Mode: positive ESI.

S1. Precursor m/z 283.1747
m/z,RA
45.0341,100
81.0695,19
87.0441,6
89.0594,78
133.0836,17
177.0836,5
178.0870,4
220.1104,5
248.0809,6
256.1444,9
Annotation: [M+H]+ of C12H26O7; best candidate, uncertain: Hexaethylene glycol, OCCOCCOCCOCCOCCOCCO. Class: Organooxygen compounds. Observed at 42.5 min.
Peak formulas, by exact mass: 45.0341 = C2H5O+; 81.0695 = C6H9+; 87.0441 = C4H7O2+ (C8H20O5 lost); 89.0594 = C4H9O2+ (C8H18O5 lost)
Candidates for C12H26O7 [M+H]+, with the chance of each: 68% Hexaethylene glycol, OCCOCCOCCOCCOCCOCCO; 32% none of these

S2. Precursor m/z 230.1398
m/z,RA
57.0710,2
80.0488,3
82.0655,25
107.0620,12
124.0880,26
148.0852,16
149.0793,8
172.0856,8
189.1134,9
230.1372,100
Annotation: Low-mass fragments fit 82.0655 C5H8N+, 80.0488 C5H6N+. Formula: undetermined. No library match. Observed at 42.6 min.

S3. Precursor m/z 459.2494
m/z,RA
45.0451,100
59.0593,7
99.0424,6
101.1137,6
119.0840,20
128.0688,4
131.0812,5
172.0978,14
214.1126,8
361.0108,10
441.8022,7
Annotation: Low-mass fragments fit 131.0812 C5H11N2O2+, 59.0593 C2H7N2+. Formula: undetermined. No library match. Observed at 42.6 min.

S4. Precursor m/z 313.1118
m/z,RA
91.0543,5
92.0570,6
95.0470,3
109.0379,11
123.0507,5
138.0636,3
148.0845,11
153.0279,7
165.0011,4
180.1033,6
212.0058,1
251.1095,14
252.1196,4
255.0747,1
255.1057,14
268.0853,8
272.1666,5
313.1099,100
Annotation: Tentative composition C10H18N4NaO6+. This scan alone may not settle the call. Observed at 42.7 min.
Peak formulas, by exact mass: 91.0543 = C7H7+; 95.0470 = C4H8NaO+; 109.0379 = C3H6N2NaO+; 138.0636 = C4H9N3NaO+ (C6H9NO5 lost); 148.0845 = C6H11N3Na+ (C4H7NO6 lost); 153.0279 = C4H6N2NaO3+ (C6H12N2O3 lost); 251.1095 = C9H16N4NaO3+ (CH2O3 lost); 255.1057 = C8H16N4NaO4+ (C2H2O2 lost); 313.1099 = C10H18N4NaO6+ precursor
Candidates for C10H18N4O6 [M+Na]+, with the chance of each: 18% Argininosuccinic acid, N=C(NCCCC(N)C(=O)O)NC(CC(=O)O)C(=O)O; 8% NC(=O)CN(CCN(CC(N)=O)CC(=O)O)CC(=O)O; 74% none of these

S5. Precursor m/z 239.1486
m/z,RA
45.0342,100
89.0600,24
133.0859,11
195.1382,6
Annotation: Likely pentaethylene glycol, OCCOCCOCCOCCOCCO or a close isomer (C10H22O6, [M+H]+). Class: Organooxygen compounds. Observed at 42.7 min.
Peak formulas, by exact mass: 45.0342 = C2H5O+ (C8H18O5 lost); 89.0600 = C4H9O2+ (C6H14O4 lost); 133.0859 = C6H13O3+ (C4H10O3 lost)
Candidates for C10H22O6 [M+H]+, with the chance of each: 38% pentaethylene glycol, OCCOCCOCCOCCOCCO; 62% none of these

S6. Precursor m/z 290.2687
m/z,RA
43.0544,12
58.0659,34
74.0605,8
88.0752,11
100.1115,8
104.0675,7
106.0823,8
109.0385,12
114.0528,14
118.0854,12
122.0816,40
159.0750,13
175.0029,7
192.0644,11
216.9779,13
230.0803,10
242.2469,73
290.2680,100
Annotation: C16H36NO3+; most likely C16H35NO3 as [M+H]+. No structure assigned. Observed at 42.7 min.
Peak formulas, by exact mass: 43.0544 = C3H7+; 58.0659 = C3H8N+; 74.0605 = C3H8NO+; 88.0752 = C4H10NO+; 100.1115 = C6H14N+ (C10H22O3 lost); 118.0854 = C5H12NO2+ (C11H24O lost); 122.0816 = C4H12NO3+ (C12H24 lost); 242.2469 = C15H32NO+ (CH4O2 lost); 290.2680 = C16H36NO3+ precursor
Candidates, with the chance of each: 10% 16-hydroxypalmitic acid, O=C(O)CCCCCCCCCCCCCCCO as [M+NH4]+; 6% N,N-bis(2-hydroxyethyl)dodecan-1-amine oxide, CCCCCCCCCCCC[N+]([O-])(CCO)CCO as [M+H]+; 4% dodecyl-hydroxy-bis(2-hydroxyethyl)azanium, CCCCCCCCCCCC[N+](O)(CCO)CCO as [M]+; 80% none of these

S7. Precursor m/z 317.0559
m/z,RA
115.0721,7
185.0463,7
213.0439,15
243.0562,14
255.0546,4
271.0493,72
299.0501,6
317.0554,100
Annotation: Precursor loses CH2O2 to 271.0493, C2H2O3 to 243.0562. Ranked ion formulas (unconfirmed): C10H13N4O6S+ (73% of fragment height). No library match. Observed at 42.9 min.

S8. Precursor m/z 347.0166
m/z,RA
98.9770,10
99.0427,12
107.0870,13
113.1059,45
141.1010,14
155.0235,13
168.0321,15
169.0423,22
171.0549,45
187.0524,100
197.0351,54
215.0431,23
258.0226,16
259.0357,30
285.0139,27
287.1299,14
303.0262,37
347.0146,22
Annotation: Precursor loses CO2 to 303.0262. Formula: undetermined. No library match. Observed at 42.9 min.

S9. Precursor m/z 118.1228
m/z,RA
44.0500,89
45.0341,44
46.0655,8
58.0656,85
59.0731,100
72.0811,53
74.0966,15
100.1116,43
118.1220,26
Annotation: Likely N,N-Diethylethanolamine, CCN(CC)CCO (C6H15NO, [M+H]+). Class: Organonitrogen compounds. Observed at 42.9 min.
Peak formulas, by exact mass: 44.0500 = C2H6N+ (C4H10O lost); 45.0341 = C2H5O+ (C4H11N lost); 46.0655 = C2H8N+ (C4H8O lost); 58.0656 = C3H8N+ (C3H8O lost); 72.0811 = C4H10N+ (C2H6O lost); 74.0966 = C4H12N+ (C2H4O lost); 100.1116 = C6H14N+ (H2O lost); 118.1220 = C6H16NO+ precursor
Candidates for C6H15NO [M+H]+, with the chance of each: 80% N,N-Diethylethanolamine, CCN(CC)CCO; 20% none of these

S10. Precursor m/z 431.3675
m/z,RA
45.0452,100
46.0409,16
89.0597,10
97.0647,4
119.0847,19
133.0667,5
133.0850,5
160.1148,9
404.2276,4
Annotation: Low-mass fragments fit 119.0847 C9H11+, 89.0597 C4H9O2+. Formula: undetermined. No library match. Observed at 43.1 min.

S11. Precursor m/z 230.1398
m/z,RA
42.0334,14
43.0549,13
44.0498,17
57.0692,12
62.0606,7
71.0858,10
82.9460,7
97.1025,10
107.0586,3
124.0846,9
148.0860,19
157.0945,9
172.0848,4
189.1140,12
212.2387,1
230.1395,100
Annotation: Ion formula C12H16N5+; adduct and structure open. Class: Diazines. This scan alone may not settle the call. Observed at 43.1 min.
Peak formulas, by exact mass: 42.0334 = C2H4N+ (C10H12N4 lost); 43.0549 = C3H7+ (C9H9N5 lost); 44.0498 = C2H6N+ (C10H10N4 lost); 57.0692 = C4H9+ (C8H7N5 lost); 71.0858 = C5H11+ (C7H5N5 lost); 148.0860 = C8H10N3+ (C4H6N2 lost); 189.1140 = C10H13N4+ (C2H3N lost); 230.1395 = C12H16N5+ precursor

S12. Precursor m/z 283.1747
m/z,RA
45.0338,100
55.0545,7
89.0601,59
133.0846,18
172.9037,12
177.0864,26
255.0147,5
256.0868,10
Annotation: [M+H]+ of C12H26O7; best candidate, uncertain: Hexaethylene glycol, OCCOCCOCCOCCOCCOCCO. Class: Organooxygen compounds. Observed at 43.1 min.
Peak formulas, by exact mass: 45.0338 = C2H5O+; 55.0545 = C4H7+; 89.0601 = C4H9O2+ (C8H18O5 lost); 133.0846 = C6H13O3+ (C6H14O4 lost)
Candidates for C12H26O7 [M+H]+, with the chance of each: 68% Hexaethylene glycol, OCCOCCOCCOCCOCCOCCO; 32% none of these

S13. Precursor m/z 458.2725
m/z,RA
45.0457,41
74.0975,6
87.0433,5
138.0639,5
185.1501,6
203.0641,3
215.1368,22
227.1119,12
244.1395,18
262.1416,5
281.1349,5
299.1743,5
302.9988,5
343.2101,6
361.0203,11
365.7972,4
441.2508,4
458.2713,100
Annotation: C19H36N7O6+; most likely C19H35N7O6 as [M+H]+. No structure assigned. Class: Polypeptides. This scan alone may not settle the call. Observed at 43.2 min.
Peak formulas, by exact mass: 87.0433 = C4H7O2+; 185.1501 = C7H17N6+; 244.1395 = C9H18N5O3+; 281.1349 = C11H17N6O3+ (C8H19NO3 lost); 458.2713 = C19H36N7O6+ precursor
Candidates for C19H35N7O6 [M+H]+, with the chance of each: 15% CC(C)C(NC(=O)C1CCCN1C(=O)C(CCCNC(=N)N)NC(=O)C(N)CO)C(=O)O (in silico); 85% none of these

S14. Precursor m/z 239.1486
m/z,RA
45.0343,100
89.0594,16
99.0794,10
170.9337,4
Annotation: C10H23O6+; most likely C10H22O6 as [M+H]+. No structure assigned. Observed at 43.3 min.
Peak formulas, by exact mass: 45.0343 = C2H5O+ (C8H18O5 lost); 89.0594 = C4H9O2+ (C6H14O4 lost); 99.0794 = C6H11O+ (C4H12O5 lost)
Candidates for C10H22O6 [M+H]+, with the chance of each: 13% pentaethylene glycol, OCCOCCOCCOCCOCCO; 87% none of these

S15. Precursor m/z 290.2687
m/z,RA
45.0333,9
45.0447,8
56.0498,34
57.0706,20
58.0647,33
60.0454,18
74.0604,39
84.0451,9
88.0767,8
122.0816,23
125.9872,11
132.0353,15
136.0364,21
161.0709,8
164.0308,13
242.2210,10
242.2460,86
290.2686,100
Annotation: C16H36NO3+; most likely C16H35NO3 as [M+H]+. No structure assigned. Observed at 43.3 min.
Peak formulas, by exact mass: 45.0333 = C2H5O+; 56.0498 = C3H6N+; 57.0706 = C4H9+; 58.0647 = C3H8N+; 60.0454 = C2H6NO+; 74.0604 = C3H8NO+; 84.0451 = C4H6NO+; 88.0767 = C4H10NO+; 122.0816 = C4H12NO3+ (C12H24 lost); 242.2460 = C15H32NO+ (CH4O2 lost); 290.2686 = C16H36NO3+ precursor
Candidates, with the chance of each: 10% 16-hydroxypalmitic acid, O=C(O)CCCCCCCCCCCCCCCO as [M+NH4]+; 3% 1-(octan-2-ylamino)-3-(2-propan-2-yloxyethoxy)propan-2-ol, CCCCCCC(C)NCC(O)COCCOC(C)C as [M+H]+; 87% none of these

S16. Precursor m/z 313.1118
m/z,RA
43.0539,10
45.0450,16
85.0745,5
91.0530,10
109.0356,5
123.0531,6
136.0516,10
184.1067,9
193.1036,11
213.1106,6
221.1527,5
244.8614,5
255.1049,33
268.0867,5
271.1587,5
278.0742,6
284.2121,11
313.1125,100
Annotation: Precursor loses H2O + NH3 to 278.0742. Low-mass fragments fit 43.0539 C3H7+. Formula: undetermined. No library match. Observed at 43.3 min.

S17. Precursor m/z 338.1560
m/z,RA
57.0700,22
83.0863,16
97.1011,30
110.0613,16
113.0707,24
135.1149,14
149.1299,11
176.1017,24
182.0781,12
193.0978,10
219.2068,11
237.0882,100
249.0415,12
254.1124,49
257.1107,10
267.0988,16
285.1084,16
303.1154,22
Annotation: C12H24N3O8+; most likely C12H23N3O8 as [M+H]+. No structure assigned. This scan alone may not settle the call. Observed at 43.4 min.
Peak formulas, by exact mass: 57.0700 = C4H9+; 83.0863 = C6H11+; 97.1011 = C7H13+; 113.0707 = C5H9N2O+; 176.1017 = C6H14N3O3+ (C6H10O5 lost); 193.0978 = C10H13N2O2+ (C2H11NO6 lost); 237.0882 = C11H13N2O4+ (CH11NO4 lost); 254.1124 = C11H16N3O4+ (CH8O4 lost); 267.0988 = C12H15N2O5+ (H9NO3 lost); 285.1084 = C12H17N2O6+ (2 H2O + NH3 lost)

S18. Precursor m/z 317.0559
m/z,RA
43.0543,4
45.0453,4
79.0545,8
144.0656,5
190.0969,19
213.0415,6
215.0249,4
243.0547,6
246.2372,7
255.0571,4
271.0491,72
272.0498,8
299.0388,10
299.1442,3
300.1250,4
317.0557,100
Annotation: Precursor loses CH2O2 to 271.0491. Low-mass fragments fit 144.0656 C6H10NO3+, 79.0545 C6H7+, 43.0543 C3H7+. Formula: undetermined. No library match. Observed at 43.4 min.

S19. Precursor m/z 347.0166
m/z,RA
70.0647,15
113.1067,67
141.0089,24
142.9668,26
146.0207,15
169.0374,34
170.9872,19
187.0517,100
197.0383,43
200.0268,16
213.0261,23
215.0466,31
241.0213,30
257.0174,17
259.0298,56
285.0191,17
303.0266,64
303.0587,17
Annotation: Precursor loses CO2 to 303.0266. Low-mass fragments fit 113.1067 C6H13N2+, 70.0647 C4H8N+. Often a marker: 70.0647 (proline immonium); isomers are possible. Formula: undetermined. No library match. Observed at 43.5 min.

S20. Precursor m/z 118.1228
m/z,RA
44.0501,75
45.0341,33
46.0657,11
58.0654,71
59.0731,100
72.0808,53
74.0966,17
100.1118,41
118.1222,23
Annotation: Likely N,N-Diethylethanolamine, CCN(CC)CCO (C6H15NO, [M+H]+). Class: Organonitrogen compounds. Observed at 43.5 min.
Peak formulas, by exact mass: 44.0501 = C2H6N+ (C4H10O lost); 45.0341 = C2H5O+ (C4H11N lost); 46.0657 = C2H8N+ (C4H8O lost); 58.0654 = C3H8N+ (C3H8O lost); 72.0808 = C4H10N+ (C2H6O lost); 74.0966 = C4H12N+ (C2H4O lost); 100.1118 = C6H14N+ (H2O lost); 118.1222 = C6H16NO+ precursor
Candidates for C6H15NO [M+H]+, with the chance of each: 80% N,N-Diethylethanolamine, CCN(CC)CCO; 20% none of these

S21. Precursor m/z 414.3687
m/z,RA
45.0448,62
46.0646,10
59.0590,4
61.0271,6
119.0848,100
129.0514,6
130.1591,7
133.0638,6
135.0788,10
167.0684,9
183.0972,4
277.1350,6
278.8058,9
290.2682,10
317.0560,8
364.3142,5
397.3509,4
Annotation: Low-mass fragments fit 130.1591 C8H20N+, 119.0848 C9H11+, 46.0646 C2H8N+. Ranked ion formulas (unconfirmed): C23H48N3O3+ (64% of fragment height). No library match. Observed at 43.6 min.

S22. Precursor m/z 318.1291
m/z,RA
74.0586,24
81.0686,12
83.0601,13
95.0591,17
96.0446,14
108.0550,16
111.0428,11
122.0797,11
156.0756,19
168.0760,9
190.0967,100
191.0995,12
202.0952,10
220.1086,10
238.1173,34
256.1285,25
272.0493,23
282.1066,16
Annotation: Tentative composition C12H20N3O7+. Observed at 43.6 min.
Peak formulas, by exact mass: 83.0601 = C4H7N2+; 96.0446 = C5H6NO+; 108.0550 = C5H6N3+; 156.0756 = C6H10N3O2+ (C6H10O5 lost); 168.0760 = C7H10N3O2+ (C5H10O5 lost); 190.0967 = C10H12N3O+ (C2H8O6 lost); 220.1086 = C11H14N3O2+ (CH6O5 lost); 238.1173 = C11H16N3O3+ (CH4O4 lost); 256.1285 = C11H18N3O4+ (CH2O3 lost); 282.1066 = C12H16N3O5+ (2 H2O lost)
Candidates for C12H19N3O7 [M+H]+, with the chance of each: 14% <small>D</small>-Fructose-<small>L</small>-histidine, O=C(O)C(Cc1cnc[nH]1)NCC(=O)C(O)C(O)C(O)CO; 14% N-(1-Deoxy-1-fructosyl)histidine, O=C(O)C(Cc1c[nH]cn1)NCC1(O)OC(CO)C(O)C1O; 3% O=C(O)C(Cc1cnc[nH]1)NCC1(O)OCC(O)C(O)C1O; 69% none of these

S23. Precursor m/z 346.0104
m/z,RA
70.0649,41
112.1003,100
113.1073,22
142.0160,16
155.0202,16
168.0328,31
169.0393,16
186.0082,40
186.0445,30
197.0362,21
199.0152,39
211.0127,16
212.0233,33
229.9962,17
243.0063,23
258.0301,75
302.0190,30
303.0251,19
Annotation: Precursor loses CO2 to 302.0190. Low-mass fragments fit 113.1073 C6H13N2+, 70.0649 C4H8N+. Often a marker: 70.0649 (proline immonium); isomers are possible. Formula: undetermined. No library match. Observed at 43.7 min.

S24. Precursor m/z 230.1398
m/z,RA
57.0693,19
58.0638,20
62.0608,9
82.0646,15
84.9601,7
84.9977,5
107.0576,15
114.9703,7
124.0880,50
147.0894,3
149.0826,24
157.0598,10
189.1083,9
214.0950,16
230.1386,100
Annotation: Tentative composition C12H16N5+. This scan alone may not settle the call. Observed at 43.7 min.

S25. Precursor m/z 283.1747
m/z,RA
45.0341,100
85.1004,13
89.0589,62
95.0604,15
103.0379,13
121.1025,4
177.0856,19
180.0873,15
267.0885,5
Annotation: [M+H]+ of C12H26O7; best candidate, uncertain: Hexaethylene glycol, OCCOCCOCCOCCOCCOCCO. Class: Organooxygen compounds. Observed at 43.7 min.
Peak formulas, by exact mass: 45.0341 = C2H5O+; 85.1004 = C6H13+ (C6H14O7 lost); 89.0589 = C4H9O2+ (C8H18O5 lost); 103.0379 = C4H7O3+ (C8H20O4 lost)
Candidates for C12H26O7 [M+H]+, with the chance of each: 67% Hexaethylene glycol, OCCOCCOCCOCCOCCOCCO; 33% none of these

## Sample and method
Species: Homo sapiens
Acquired on: 6545 Q-TOF LC/MS
Dose: 5 uL injection
Title: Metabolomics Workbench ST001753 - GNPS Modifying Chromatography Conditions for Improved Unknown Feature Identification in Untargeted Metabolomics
Keywords: GNPS
